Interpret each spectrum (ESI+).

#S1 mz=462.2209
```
70.0655 : 453 C4H8N+
72.0812 : 150 C4H10N+
74.0604 : 132 C3H8NO+
86.0966 : 999 C5H12N+
102.0551 : 111 C4H8NO2+
132.1021 : 224 C6H14NO2+
143.1181 : 267 C7H15N2O+
171.1130 : 188 C8H15N2O2+
183.1132 : 121 C9H15N2O2+
200.1396 : 130 C9H18N3O2+
201.0872 : 113 C8H13N2O4+
201.1235 : 205 C9H17N2O3+
203.1398 : 114 C9H19N2O3+
215.1393 : 135 C10H19N2O3+
217.0824 : 159 C8H13N2O5+
229.1195 : 156 C10H17N2O4+
229.1549 : 406 C11H21N2O3+
242.1002 : 194
```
Ion formula probably C18H32N5O9+. This scan alone may not settle the call. (p = 0.57). RT 0.7 min.

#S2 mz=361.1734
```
70.0655 : 219 C4H8N+
72.0811 : 129 C4H10N+
86.0966 : 999 C5H12N+
87.0555 : 149 C3H7N2O+
88.0394 : 266 C3H6NO2+
132.1020 : 127 C6H14NO2+
166.0863 : 83 C9H12NO2+
184.0718 : 144 C7H10N3O3+
185.0560 : 179 C7H9N2O4+
185.0915 : 76 C8H13N2O3+
185.1650 : 121 C10H21N2O+
202.0824 : 167 C7H12N3O4+
212.0672 : 97 C8H10N3O4+
215.1394 : 165 C10H19N2O3+
230.0774 : 311 C8H12N3O5+
243.1340 : 102 C11H19N2O4+
280.1291 : 91 C13H18N3O4+ loss of CH7NO3
298.1390 : 117 C13H20N3O5+ loss of CH5NO2
```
[M+H]+ of C14H24N4O7; a weak lead is Asn-Asp-Ile, CCC(C)C(NC(=O)C(CC(=O)O)NC(=O)C(N)CC(N)=O)C(=O)O or something close to it. Likely class: Polypeptides. (p = 0.52). RT 0.7 min.
Candidates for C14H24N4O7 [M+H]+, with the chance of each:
Asn-Asp-Ile, CCC(C)C(NC(=O)C(CC(=O)O)NC(=O)C(N)CC(N)=O)C(=O)O 31%
Asn-Asp-Leu, CC(C)CC(NC(=O)C(CC(=O)O)NC(=O)C(N)CC(N)=O)C(=O)O 6%
something else 63%

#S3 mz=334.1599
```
60.0449 : 365 C2H6NO+
84.0810 : 131 C5H10N+
86.0966 : 999 C5H12N+
87.0555 : 143 C3H7N2O+
87.0999 : 98
115.0503 : 317 C4H7N2O2+
130.0651 : 109 C9H8N+
131.0816 : 160 C5H11N2O2+
132.1020 : 627 C6H14NO2+
157.0610 : 772 C6H9N2O3+
159.0918 : 156 C10H11N2+
170.0603 : 87 C11H8NO+
175.0715 : 502 C6H11N2O4+
201.1235 : 197 C9H17N2O3+
202.0820 : 106 C7H12N3O4+
203.0664 : 558 C7H11N2O5+
247.1290 : 136 C10H19N2O5+ loss of C3H5NO2
281.1493 : 104
```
Ion C13H24N3O7+, likely [M+H]+ of C13H23N3O7; structure open. (p = 0.99). RT 0.7 min.
Candidates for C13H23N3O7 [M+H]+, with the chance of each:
Ser-Asp-Leu, CC(C)CC(NC(=O)C(CC(=O)O)NC(=O)C(N)CO)C(=O)O 6%
Ser-Asp-Ile, CCC(C)C(NC(=O)C(CC(=O)O)NC(=O)C(N)CO)C(=O)O 5%
something else 89%

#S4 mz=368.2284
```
70.0655 : 126 C4H8N+
72.0811 : 104 C4H10N+
84.0810 : 108 C5H10N+
86.0967 : 130 C5H12N+
110.0714 : 999 C5H8N3+
111.0748 : 78
120.0810 : 143
138.0663 : 95 C6H8N3O+
164.1186 : 124 C9H14N3+
209.1400 : 449 C10H17N4O+
223.1558 : 172 C11H19N4O+
224.1591 : 90 C8H22N3O4+
235.1077 : 139 C12H15N2O3+
237.1350 : 333 C11H17N4O2+
251.1506 : 152 C12H19N4O2+
252.1536 : 93
256.0908 : 112
368.2299 : 142 C17H30N5O4+ (precursor)
```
Ion C17H30N5O4+, likely [M+H]+ of C17H29N5O4; structure open. (p = 0.98). RT 0.7 min.
Candidates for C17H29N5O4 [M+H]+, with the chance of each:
CCC(C)C(NC(=O)C(NC(=O)C(N)Cc1cnc[nH]1)C(C)C)C(=O)O 17%
CC(C)CC(NC(=O)C(NC(=O)C(N)Cc1cnc[nH]1)C(C)C)C(=O)O 6%
something else 77%

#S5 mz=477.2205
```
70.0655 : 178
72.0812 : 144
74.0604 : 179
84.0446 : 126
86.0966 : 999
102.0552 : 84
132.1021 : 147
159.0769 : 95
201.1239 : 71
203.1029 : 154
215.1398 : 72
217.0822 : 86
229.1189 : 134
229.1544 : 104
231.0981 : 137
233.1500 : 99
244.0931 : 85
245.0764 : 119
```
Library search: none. No confident formula. Low-mass fragments fit 102.0552 C4H8NO2+, 86.0966 C5H12N+, 84.0446 C4H6NO+, 74.0604 C3H8NO+, 72.0812 C4H10N+, 70.0655 C4H8N+. Often a marker: 86.0966 (leucine or isoleucine immonium), 70.0655 (proline immonium); isomers are possible. RT 0.7 min.

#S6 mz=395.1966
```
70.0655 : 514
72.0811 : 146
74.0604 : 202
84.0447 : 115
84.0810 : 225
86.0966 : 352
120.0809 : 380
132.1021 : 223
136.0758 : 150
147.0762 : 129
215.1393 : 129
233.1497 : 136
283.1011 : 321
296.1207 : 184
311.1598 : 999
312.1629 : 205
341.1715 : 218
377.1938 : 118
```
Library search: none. No confident formula. Low-mass fragments fit 147.0762 C5H11N2O3+, 86.0966 C5H12N+, 84.0810 C5H10N+, 84.0447 C4H6NO+, 74.0604 C3H8NO+, 72.0811 C4H10N+, 70.0655 C4H8N+. Often a marker: 86.0966 (leucine or isoleucine immonium), 84.0810 (lysine or pipecolate immonium), 70.0655 (proline immonium); isomers are possible. RT 0.7 min.

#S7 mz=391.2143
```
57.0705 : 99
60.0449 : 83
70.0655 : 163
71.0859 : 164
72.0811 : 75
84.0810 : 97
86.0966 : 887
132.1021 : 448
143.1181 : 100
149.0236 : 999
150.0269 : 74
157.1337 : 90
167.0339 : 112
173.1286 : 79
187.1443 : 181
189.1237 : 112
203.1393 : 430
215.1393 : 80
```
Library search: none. Tentative formulas, best first: C21H32N2O3P+ (93% of fragment height). Low-mass fragments fit 86.0966 C5H12N+, 84.0810 C5H10N+, 72.0811 C4H10N+, 71.0859 C5H11+, 70.0655 C4H8N+, 60.0449 C2H6NO+, 57.0705 C4H9+. Often a marker: 86.0966 (leucine or isoleucine immonium), 70.0655 (proline immonium); isomers are possible. RT 0.7 min.

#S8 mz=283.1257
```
70.0655 : 231 C4H8N+
72.0811 : 606 C4H10N+
73.0845 : 184
84.0446 : 207 C4H6NO+
84.0810 : 251 C5H10N+
86.0966 : 396 C5H12N+
89.0599 : 229 C4H9O2+
110.0714 : 385
132.1020 : 297 C6H14NO2+
136.0758 : 547 C8H10NO+
137.0794 : 421
169.0587 : 355 C5H10N2NaO3+
170.0426 : 370 C5H9NNaO4+
197.1286 : 261 C10H17N2O2+ loss of CH3NaO3
203.0818 : 233
243.1340 : 265 C11H19N2O4+ loss of HNaO
249.0870 : 504
283.1266 : 999 C11H20N2NaO5+ (precursor)
```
Ion C11H20N2NaO5+, likely [M+Na]+ of C11H20N2O5; structure open. Likely class: Carboxylic acids and derivatives. This scan alone may not settle the call. (p = 0.91). RT 0.7 min.

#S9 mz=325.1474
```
70.0655 : 428 C4H8N+
72.0811 : 57 C4H10N+
84.0447 : 48 C4H6NO+
84.0810 : 164 C5H10N+
86.0966 : 168 C5H12N+
98.0601 : 34
110.0714 : 109 C5H8N3+
116.0707 : 111 C5H10NO2+
120.0807 : 75
122.0714 : 201 C6H8N3+
162.0221 : 34
183.1493 : 126 C10H19N2O+
195.0383 : 43 C6H8N2NaO4+
211.1442 : 186 C11H19N2O2+
212.0644 : 988 C6H11N3NaO4+
213.0679 : 77
213.1235 : 484 C10H17N2O3+
325.1479 : 999 C12H22N4NaO5+ (precursor)
```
Ion formula probably C12H22N4NaO5+. (p = 0.50). RT 0.8 min.

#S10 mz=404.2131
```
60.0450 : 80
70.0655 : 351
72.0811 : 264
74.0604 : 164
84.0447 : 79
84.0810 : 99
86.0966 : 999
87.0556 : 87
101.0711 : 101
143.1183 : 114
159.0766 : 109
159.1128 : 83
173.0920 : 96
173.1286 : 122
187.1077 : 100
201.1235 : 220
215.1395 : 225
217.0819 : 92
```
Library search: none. Tentative formulas, best first: C16H30N5O7+ (100% of fragment height). Low-mass fragments fit 101.0711 C4H9N2O+, 87.0556 C3H7N2O+, 86.0966 C5H12N+, 84.0810 C5H10N+, 84.0447 C4H6NO+, 74.0604 C3H8NO+, 72.0811 C4H10N+, 70.0655 C4H8N+, 60.0450 C2H6NO+. Often a marker: 86.0966 (leucine or isoleucine immonium), 70.0655 (proline immonium); isomers are possible. RT 0.8 min.

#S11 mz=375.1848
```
70.0655 : 288 C4H8N+
72.0811 : 314 C4H10N+
84.0446 : 359 C4H6NO+
86.0966 : 999 C5H12N+
87.0555 : 334 C3H7N2O+
88.0395 : 153 C3H6NO2+
102.0551 : 308 C4H8NO2+
132.0769 : 143 C4H10N3O2+
132.1020 : 286 C6H14NO2+
133.0609 : 249 C4H9N2O3+
181.0610 : 205 C8H9N2O3+
197.1284 : 128 C10H17N2O2+
199.0718 : 187 C8H11N2O4+
201.1232 : 133 C9H17N2O3+
216.0982 : 379 C8H14N3O4+
226.0826 : 392 C9H12N3O4+
244.0927 : 451 C9H14N3O5+
294.1440 : 137 C14H20N3O4+ loss of CH7NO3
```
Ion C15H27N4O7+, likely [M+H]+ of C15H26N4O7; structure open. This scan alone may not settle the call. (p = 0.82). RT 0.8 min.

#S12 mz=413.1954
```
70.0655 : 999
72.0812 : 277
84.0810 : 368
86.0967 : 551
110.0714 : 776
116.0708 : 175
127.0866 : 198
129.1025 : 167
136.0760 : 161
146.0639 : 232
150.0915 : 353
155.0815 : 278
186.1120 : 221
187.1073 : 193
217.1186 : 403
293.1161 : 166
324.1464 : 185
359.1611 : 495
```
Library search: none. No confident formula. Low-mass fragments fit 116.0708 C5H10NO2+, 86.0967 C5H12N+, 84.0810 C5H10N+, 72.0812 C4H10N+, 70.0655 C4H8N+. Often a marker: 86.0967 (leucine or isoleucine immonium), 84.0810 (lysine or pipecolate immonium), 70.0655 (proline immonium); isomers are possible. RT 0.8 min.

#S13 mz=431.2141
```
70.0655 : 826 C4H8N+
71.0689 : 31
72.0811 : 82 C4H10N+
74.0604 : 35
86.0966 : 147 C5H12N+
110.0715 : 29
144.0657 : 94 C6H10NO3+
169.1337 : 31
187.1079 : 83 C8H15N2O3+
189.0870 : 71 C7H13N2O4+
201.1236 : 35
214.1187 : 33
215.1395 : 999 C10H19N2O3+
216.1429 : 111
217.0826 : 32
229.1546 : 38
230.1140 : 30
280.1178 : 51 C14H18NO5+
```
Ion formula probably C18H31N4O8+. This scan alone may not settle the call. (p = 0.59). RT 0.8 min.

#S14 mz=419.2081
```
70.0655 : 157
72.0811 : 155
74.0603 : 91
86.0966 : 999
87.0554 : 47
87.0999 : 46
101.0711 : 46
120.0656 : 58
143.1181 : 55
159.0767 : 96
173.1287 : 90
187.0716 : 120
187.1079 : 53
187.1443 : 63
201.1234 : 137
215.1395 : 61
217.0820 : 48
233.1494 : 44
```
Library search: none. No confident formula. Low-mass fragments fit 86.0966 C5H12N+, 74.0603 C3H8NO+, 72.0811 C4H10N+, 70.0655 C4H8N+. Often a marker: 86.0966 (leucine or isoleucine immonium), 70.0655 (proline immonium); isomers are possible. RT 0.8 min.

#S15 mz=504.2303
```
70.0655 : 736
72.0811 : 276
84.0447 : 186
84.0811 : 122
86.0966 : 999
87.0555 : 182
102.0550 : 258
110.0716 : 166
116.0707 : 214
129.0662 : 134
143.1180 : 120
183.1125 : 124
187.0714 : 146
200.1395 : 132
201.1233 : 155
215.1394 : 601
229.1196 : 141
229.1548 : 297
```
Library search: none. No confident formula. Low-mass fragments fit 116.0707 C5H10NO2+, 102.0550 C4H8NO2+, 87.0555 C3H7N2O+, 86.0966 C5H12N+, 84.0811 C5H10N+, 84.0447 C4H6NO+, 72.0811 C4H10N+, 70.0655 C4H8N+. Often a marker: 86.0966 (leucine or isoleucine immonium), 84.0447 (glutamate or glutamine fragment), 70.0655 (proline immonium); isomers are possible. RT 0.8 min.

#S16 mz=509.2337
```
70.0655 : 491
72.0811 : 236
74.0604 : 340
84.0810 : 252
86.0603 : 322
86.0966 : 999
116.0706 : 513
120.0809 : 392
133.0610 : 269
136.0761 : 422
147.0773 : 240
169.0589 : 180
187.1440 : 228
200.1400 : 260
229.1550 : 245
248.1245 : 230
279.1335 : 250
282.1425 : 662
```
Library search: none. Tentative formulas, best first: C21H37N2O12+ (100% of fragment height). Low-mass fragments fit 116.0706 C5H10NO2+, 86.0966 C5H12N+, 86.0603 C4H8NO+, 84.0810 C5H10N+, 74.0604 C3H8NO+, 72.0811 C4H10N+, 70.0655 C4H8N+. Often a marker: 86.0966 (leucine or isoleucine immonium), 84.0810 (lysine or pipecolate immonium), 70.0655 (proline immonium); isomers are possible. RT 0.8 min.

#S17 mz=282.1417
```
56.0500 : 122 C3H6N+
70.0655 : 237 C4H8N+
72.0811 : 141 C4H10N+
74.0604 : 116 C3H8NO+
84.0810 : 212 C5H10N+
86.0966 : 143 C5H12N+
89.0598 : 126 C4H9O2+
104.0530 : 255
110.0714 : 100 C5H8N3+
116.0706 : 75 C5H10NO2+
120.0807 : 93
129.1019 : 65 C6H13N2O+
136.0758 : 200 C8H10NO+
154.0843 : 75 C6H13NNaO2+
169.0586 : 646 C5H10N2NaO3+
178.0979 : 87 C9H12N3O+
182.0817 : 74 C9H12NO3+
282.1424 : 999 C11H21N3NaO4+ (precursor)
```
Ion C11H21N3NaO4+, likely [M+Na]+ of C11H21N3O4; structure open. (p = 0.77). RT 0.8 min.

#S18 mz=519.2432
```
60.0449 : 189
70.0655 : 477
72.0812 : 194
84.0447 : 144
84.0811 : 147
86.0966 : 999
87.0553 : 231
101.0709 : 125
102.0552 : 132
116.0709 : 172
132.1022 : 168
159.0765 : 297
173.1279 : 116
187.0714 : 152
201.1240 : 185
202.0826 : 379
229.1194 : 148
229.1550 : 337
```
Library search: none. No confident formula. Low-mass fragments fit 116.0709 C5H10NO2+, 102.0552 C4H8NO2+, 101.0709 C4H9N2O+, 87.0553 C3H7N2O+, 86.0966 C5H12N+, 84.0811 C5H10N+, 84.0447 C4H6NO+, 72.0812 C4H10N+, 70.0655 C4H8N+, 60.0449 C2H6NO+. Often a marker: 86.0966 (leucine or isoleucine immonium), 70.0655 (proline immonium); isomers are possible. RT 0.8 min.

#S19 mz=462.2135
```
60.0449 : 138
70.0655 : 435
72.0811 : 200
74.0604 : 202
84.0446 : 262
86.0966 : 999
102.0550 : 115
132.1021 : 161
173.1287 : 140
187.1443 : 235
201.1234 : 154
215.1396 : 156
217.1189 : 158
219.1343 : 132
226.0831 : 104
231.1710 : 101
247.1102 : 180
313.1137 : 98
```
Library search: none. No confident formula. Low-mass fragments fit 102.0550 C4H8NO2+, 86.0966 C5H12N+, 84.0446 C4H6NO+, 74.0604 C3H8NO+, 72.0811 C4H10N+, 70.0655 C4H8N+, 60.0449 C2H6NO+. Often a marker: 86.0966 (leucine or isoleucine immonium), 84.0446 (glutamate or glutamine fragment), 70.0655 (proline immonium); isomers are possible. RT 0.8 min.

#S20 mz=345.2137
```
70.0655 : 194 C4H8N+
72.0811 : 971 C4H10N+
83.0606 : 166 C4H7N2+
84.0445 : 136 C4H6NO+
86.0966 : 162 C5H12N+
116.0707 : 89 C5H10NO2+
118.0863 : 999 C5H12NO2+
138.0914 : 82 C8H12NO+
155.1180 : 108 C8H15N2O+
182.1290 : 814 C9H16N3O+
183.1130 : 825 C9H15N2O2+
184.1166 : 73
200.1394 : 346 C9H18N3O2+
210.1239 : 298 C10H16N3O2+
211.1077 : 96 C10H15N2O3+
228.1346 : 160 C10H18N3O3+
231.0978 : 75 C9H15N2O5+
327.2026 : 350 C15H27N4O4+ loss of H2O
```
[M+H]+ of C15H28N4O5; a weak lead is Gln-Val-Val, CC(C)C(NC(=O)C(NC(=O)C(N)CCC(N)=O)C(C)C)C(=O)O or something close to it. (p = 0.51). RT 0.8 min.
Candidates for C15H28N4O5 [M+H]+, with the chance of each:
Gln-Val-Val, CC(C)C(NC(=O)C(NC(=O)C(N)CCC(N)=O)C(C)C)C(=O)O 39%
something else 61%

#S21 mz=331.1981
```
70.0655 : 43 C4H8N+
72.0811 : 603 C4H10N+
86.0966 : 999 C5H12N+
118.0864 : 56 C5H12NO2+
127.0867 : 96 C6H11N2O+
132.1021 : 71 C6H14NO2+
141.1024 : 114 C7H13N2O+
149.0599 : 79 C9H9O2+
155.0817 : 41 C7H11N2O2+
169.0974 : 114 C8H13N2O2+
185.1651 : 439 C10H21N2O+
186.1239 : 604 C8H16N3O2+
187.1274 : 58
199.1806 : 83 C11H23N2O+
200.1032 : 46 C8H14N3O3+
213.1599 : 184 C11H21N2O2+
214.1189 : 151 C9H16N3O3+
215.1396 : 56 C10H19N2O3+
```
[M+H]+ of C14H26N4O5; a weak lead is Asn-Val-Val, CC(C)C(NC(=O)C(NC(=O)C(N)CC(N)=O)C(C)C)C(=O)O or something close to it. Likely class: Polypeptides. (p = 0.52). RT 0.8 min.
Candidates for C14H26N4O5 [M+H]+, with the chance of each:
Asn-Val-Val, CC(C)C(NC(=O)C(NC(=O)C(N)CC(N)=O)C(C)C)C(=O)O 37%
something else 63%

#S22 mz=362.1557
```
70.0291 : 40
70.0655 : 83 C4H8N+
72.0811 : 87 C4H10N+
86.0966 : 999 C5H12N+
87.0998 : 71
88.0394 : 174 C3H6NO2+
132.1020 : 292 C6H14NO2+
143.0453 : 40 C5H7N2O3+
143.1179 : 50 C7H15N2O+
159.0767 : 62 C6H11N2O3+
167.0455 : 39
185.0559 : 441 C7H9N2O4+
201.1234 : 47 C9H17N2O3+
203.0663 : 208 C7H11N2O5+
215.1400 : 40 C10H19N2O3+
231.0613 : 200 C8H11N2O6+
247.1292 : 49 C10H19N2O5+
343.1978 : 45
```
Ion C14H24N3O8+, likely [M+H]+ of C14H23N3O8; structure open. Likely class: Polypeptides. (p = 0.99). RT 0.9 min.
Candidates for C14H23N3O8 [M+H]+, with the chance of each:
Asp-Asp-Leu, CC(C)CC(NC(=O)C(CC(=O)O)NC(=O)C(N)CC(=O)O)C(=O)O 6%
Asp-Asp-Ile, CCC(C)C(NC(=O)C(CC(=O)O)NC(=O)C(N)CC(=O)O)C(=O)O 5%
something else 89%

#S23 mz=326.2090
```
70.0655 : 997 C4H8N+
72.0812 : 155 C4H10N+
84.0810 : 334 C5H10N+
86.0966 : 466 C5H12N+
110.0714 : 198 C5H8N3+
116.0708 : 225 C5H10NO2+
120.0812 : 116
130.0866 : 122 C6H12NO2+
166.0615 : 99 C7H8N3O2+
182.1287 : 206 C9H16N3O+
183.1495 : 238 C10H19N2O+
204.0693 : 139
211.1445 : 311 C11H19N2O2+
212.0652 : 133
213.1236 : 999 C10H17N2O3+
214.1270 : 115
227.1004 : 227
326.2077 : 431 C16H28N3O4+ (precursor)
```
[M+H]+ of C16H27N3O4; a weak lead is Ile-Pro-Pro, CCC(C)C(N)C(=O)N1CCCC1C(=O)N1CCCC1C(=O)O or something close to it. Likely class: Polypeptides. (p = 0.53). RT 0.9 min.
Candidates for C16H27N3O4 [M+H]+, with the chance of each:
Ile-Pro-Pro, CCC(C)C(N)C(=O)N1CCCC1C(=O)N1CCCC1C(=O)O 53%
Leu-Pro-Pro, CC(C)CC(N)C(=O)N1CCCC1C(=O)N1CCCC1C(=O)O 13%
something else 34%

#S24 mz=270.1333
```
67.0546 : 29 C5H7+
70.0655 : 79 C4H8N+
72.0812 : 45 C4H10N+
84.0810 : 57 C5H10N+
85.0650 : 102 C5H9O+
86.0966 : 66 C5H12N+
110.0714 : 80
112.0759 : 24
116.0710 : 22 C5H10NO2+
120.0810 : 55
125.0471 : 21
140.0707 : 251 C7H10NO2+
141.0746 : 22
156.0768 : 25
211.1445 : 32
224.1285 : 234 C12H18NO3+ loss of CH2O2
225.1323 : 38
270.1335 : 999 C13H20NO5+ (precursor)
```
Ion C13H20NO5+, likely [M+H]+ of C13H19NO5; structure open. (p = 0.78). RT 0.9 min.

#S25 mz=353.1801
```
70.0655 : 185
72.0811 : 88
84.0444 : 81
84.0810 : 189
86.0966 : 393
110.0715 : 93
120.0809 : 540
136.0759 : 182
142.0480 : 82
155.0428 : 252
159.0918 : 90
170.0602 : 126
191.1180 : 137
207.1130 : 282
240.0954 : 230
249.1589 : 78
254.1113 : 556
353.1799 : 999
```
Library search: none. Tentative formulas, best first: C14H26N4NaO5+ (100% of fragment height). Low-mass fragments fit 159.0918 C10H11N2+, 86.0966 C5H12N+, 84.0810 C5H10N+, 84.0444 C4H6NO+, 72.0811 C4H10N+, 70.0655 C4H8N+. Often a marker: 159.0918 (tryptophan immonium), 86.0966 (leucine or isoleucine immonium), 84.0810 (lysine or pipecolate immonium); isomers are possible. RT 0.9 min.

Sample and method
Species: Mus musculus
MS platform: Q Exactive
Preparation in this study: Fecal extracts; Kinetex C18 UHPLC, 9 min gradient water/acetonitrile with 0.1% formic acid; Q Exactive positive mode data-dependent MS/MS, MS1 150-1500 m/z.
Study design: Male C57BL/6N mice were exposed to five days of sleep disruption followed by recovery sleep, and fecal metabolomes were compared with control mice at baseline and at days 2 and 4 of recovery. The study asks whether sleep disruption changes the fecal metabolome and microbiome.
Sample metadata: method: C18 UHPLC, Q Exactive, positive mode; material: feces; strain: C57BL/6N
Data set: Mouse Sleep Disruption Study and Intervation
